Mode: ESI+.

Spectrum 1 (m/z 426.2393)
120.0810 ... 100 C8H10N+ | 121.0843 ... 4 | 166.0865 ... 5 C9H12NO2+ | 233.1653 ... 73 C14H21N2O+ | 234.1688 ... 6 | 261.1602 ... 9 C15H21N2O2+ | 267.1496 ... 35 C17H19N2O+ | 268.1531 ... 4 | 279.1707 ... 12 C15H23N2O3+ | 295.1443 ... 4
Annotation?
[M+H]+ of C24H31N3O4; a weak lead is Leu-Phe-Phe, CC(C)CC(N)C(=O)NC(Cc1ccccc1)C(=O)NC(Cc1ccccc1)C(=O)O or something close to it. Likely class: Polypeptides. It comes off at 3.8 min.
Candidates for C24H31N3O4 [M+H]+, with the chance of each: Phe-Leu-Phe, CC(C)CC(NC(=O)C(N)Cc1ccccc1)C(=O)NC(Cc1ccccc1)C(=O)O, p=25%; Leu-Phe-Phe, CC(C)CC(N)C(=O)NC(Cc1ccccc1)C(=O)NC(Cc1ccccc1)C(=O)O, p=14%; Phe-Phe-Leu, CC(C)CC(NC(=O)C(Cc1ccccc1)NC(=O)C(N)Cc1ccccc1)C(=O)O, p=4%; Phe-Ile-Phe, CCC(C)C(NC(=O)C(N)Cc1ccccc1)C(=O)NC(Cc1ccccc1)C(=O)O, p=3%; something else, p=54%

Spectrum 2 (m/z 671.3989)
173.1288 ... 13 C8H17N2O2+ | 199.1080 ... 19 C9H15N2O3+ | 201.1236 ... 22 C9H17N2O3+ | 211.1445 ... 4 C11H19N2O2+ | 215.1395 ... 14 C10H19N2O3+ | 227.1031 ... 75 C10H15N2O4+ | 228.1067 ... 4 | 243.1344 ... 12 C11H19N2O4+ | 261.1450 ... 7 C11H21N2O5+ | 314.2080 ... 4 | 340.1873 ... 9 C16H26N3O5+ | 358.1980 ... 100 C16H28N3O6+ | 359.2014 ... 10 | 471.2820 ... 9 C22H39N4O7+
Annotation?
Likely formula C31H54N6O10 ([M+H]+, ion C31H55N6O10+). It comes off at 3.8 min.

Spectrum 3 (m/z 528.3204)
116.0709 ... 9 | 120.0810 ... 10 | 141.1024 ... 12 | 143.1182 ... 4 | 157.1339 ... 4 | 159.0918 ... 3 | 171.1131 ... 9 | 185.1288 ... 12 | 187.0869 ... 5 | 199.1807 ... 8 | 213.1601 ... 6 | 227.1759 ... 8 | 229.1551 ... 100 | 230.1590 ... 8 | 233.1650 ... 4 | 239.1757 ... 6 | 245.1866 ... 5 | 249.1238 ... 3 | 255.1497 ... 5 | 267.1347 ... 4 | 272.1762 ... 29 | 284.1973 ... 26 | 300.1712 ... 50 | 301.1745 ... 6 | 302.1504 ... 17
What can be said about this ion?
Low-mass fragments fit 171.1131 C8H15N2O2+, 141.1024 C7H13N2O+, 120.0810 C8H10N+, 116.0709 C5H10NO2+. It comes off at 3.8 min.

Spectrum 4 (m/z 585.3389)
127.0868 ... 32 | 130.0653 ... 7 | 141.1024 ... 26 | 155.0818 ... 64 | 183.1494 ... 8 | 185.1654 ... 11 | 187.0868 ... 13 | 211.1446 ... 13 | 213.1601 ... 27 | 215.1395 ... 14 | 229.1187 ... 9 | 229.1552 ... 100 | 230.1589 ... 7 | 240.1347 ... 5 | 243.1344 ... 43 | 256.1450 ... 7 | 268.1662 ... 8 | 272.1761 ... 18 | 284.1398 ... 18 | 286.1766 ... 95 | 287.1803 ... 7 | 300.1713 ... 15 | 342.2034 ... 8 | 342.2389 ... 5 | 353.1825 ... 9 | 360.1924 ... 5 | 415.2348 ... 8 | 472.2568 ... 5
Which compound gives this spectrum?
Low-mass fragments fit 155.0818 C7H11N2O2+, 141.1024 C7H13N2O+, 130.0653 C9H8N+, 127.0868 C6H11N2O+. It comes off at 3.8 min.

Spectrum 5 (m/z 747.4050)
120.0810 ... 25 C8H10N+ | 157.0974 ... 6 C7H13N2O2+ | 167.0818 ... 13 C8H11N2O2+ | 171.1132 ... 6 C8H15N2O2+ | 185.0921 ... 17 C8H13N2O3+ | 189.1237 ... 12 C8H17N2O3+ | 202.1187 ... 9 C8H16N3O3+ | 205.0973 ... 7 C11H13N2O2+ | 246.1454 ... 11 C10H20N3O4+ | 262.1191 ... 8 C13H16N3O3+ | 314.1504 ... 29 C17H20N3O3+ | 332.1610 ... 9 C17H22N3O4+ | 360.1921 ... 12 C19H26N3O4+ | 371.1720 ... 9 | 387.2025 ... 5 | 389.1825 ... 15 | 393.2146 ... 26 | 416.1855 ... 6 | 428.1938 ... 9 C21H26N5O5+ | 446.2040 ... 7 | 456.2616 ... 6 C24H34N5O4+ | 474.2716 ... 13 | 480.2458 ... 5 C22H34N5O7+ | 484.2563 ... 10 | 531.2933 ... 10 | 559.2874 ... 8 C27H39N6O7+ | 577.2991 ... 100 C27H41N6O8+ | 578.3028 ... 22
What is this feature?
Likely formula C35H54N8O10 ([M+H]+, ion C35H55N8O10+). It comes off at 3.8 min.

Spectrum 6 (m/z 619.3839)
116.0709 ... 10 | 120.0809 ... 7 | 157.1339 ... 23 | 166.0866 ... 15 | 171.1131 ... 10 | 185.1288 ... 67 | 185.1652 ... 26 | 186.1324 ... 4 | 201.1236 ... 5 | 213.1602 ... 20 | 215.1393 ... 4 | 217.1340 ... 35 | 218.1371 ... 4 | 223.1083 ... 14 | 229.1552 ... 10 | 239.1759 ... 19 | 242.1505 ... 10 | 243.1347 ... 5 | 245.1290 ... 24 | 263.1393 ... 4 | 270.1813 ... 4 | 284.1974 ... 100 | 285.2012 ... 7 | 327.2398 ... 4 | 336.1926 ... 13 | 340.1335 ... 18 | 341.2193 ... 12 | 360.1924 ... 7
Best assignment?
Low-mass fragments fit 171.1131 C8H15N2O2+, 166.0866 C9H12NO2+, 157.1339 C8H17N2O+, 120.0809 C8H10N+, 116.0709 C5H10NO2+. It comes off at 3.8 min.

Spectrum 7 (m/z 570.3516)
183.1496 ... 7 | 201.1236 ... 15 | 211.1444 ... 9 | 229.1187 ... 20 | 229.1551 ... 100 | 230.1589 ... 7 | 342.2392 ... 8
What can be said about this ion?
Formula candidates: C30H49N3NaO6+, score 0.37. It comes off at 3.9 min.

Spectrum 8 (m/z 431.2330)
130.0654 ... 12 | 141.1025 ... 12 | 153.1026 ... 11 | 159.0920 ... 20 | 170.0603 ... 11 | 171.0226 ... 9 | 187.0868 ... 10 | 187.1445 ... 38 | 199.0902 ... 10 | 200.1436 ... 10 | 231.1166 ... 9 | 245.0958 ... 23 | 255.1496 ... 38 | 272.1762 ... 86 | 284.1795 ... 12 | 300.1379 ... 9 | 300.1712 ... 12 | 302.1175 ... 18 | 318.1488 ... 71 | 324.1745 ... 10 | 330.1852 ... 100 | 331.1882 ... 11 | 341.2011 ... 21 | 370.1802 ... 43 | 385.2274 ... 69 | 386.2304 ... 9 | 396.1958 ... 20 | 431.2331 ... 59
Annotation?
Formula candidates: C19H35N4O5S+, score 0.70. Top candidate: [M+H]+ of C19H34N4O5S. If C19H35N4O5S+: fragments: 396.1958 C19H30N3O4S+, 385.2274 C18H33N4O3S+, 370.1802 C17H28N3O4S+, 341.2011 C16H29N4O2S+, 330.1852 C15H28N3O3S+, 324.1745 C16H26N3O2S+, 318.1488 C13H24N3O4S+, 302.1175 C12H20N3O4S+, 300.1712 C17H22N3O2+, 300.1379 C13H22N3O3S+, 284.1795 C14H26N3OS+, 272.1762 C16H22N3O+, 245.0958 C10H17N2O3S+, 200.1436 C14H18N+, 199.0902 C9H15N2OS+, 187.1445 C9H19N2O2+, 187.0868 C11H11N2O+, 159.0920 C10H11N2+, 153.1026 C8H13N2O+, 141.1025 C7H13N2O+, 130.0654 C9H8N+. Neutral losses: H2O + NH3 to 396.1958, CH2O2 to 385.2274. It comes off at 3.9 min.

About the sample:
Organism or sample type: Streptomyces sp.
Acquired on: Q Exactive
This injection: method: C18 reversed phase, positive mode DDA, Q Exactive; time: 14 days; material: culture extract; medium: ISP-2 agar; extract: methanol
Project: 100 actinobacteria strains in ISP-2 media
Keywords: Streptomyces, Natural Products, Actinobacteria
